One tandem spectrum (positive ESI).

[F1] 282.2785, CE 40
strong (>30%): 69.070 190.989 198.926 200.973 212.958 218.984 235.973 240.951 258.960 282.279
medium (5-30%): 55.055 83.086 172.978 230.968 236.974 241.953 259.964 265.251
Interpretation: Composition C18H36NO+; not identified further. A better scan would help confirm this. Some main peaks are unassigned, so the spectrum may be mixed. The spectrum may be mixed. tR 7.6 min.

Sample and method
Organism or sample type: Homo sapiens
MS platform: Thermo Q Exactive HF-X Orbitrap
Material: gastric cancer cells
Strain: SNU-668 Erastin-resistant
Method: positive ion mode
Genotype: non-targeting control shRNA
This injection: sample source: NC2; chromatography: Reversed phase; ACQUITY UPLC HSS T3 (100 x 2.1 mm, 1.8 µm)
Dataset: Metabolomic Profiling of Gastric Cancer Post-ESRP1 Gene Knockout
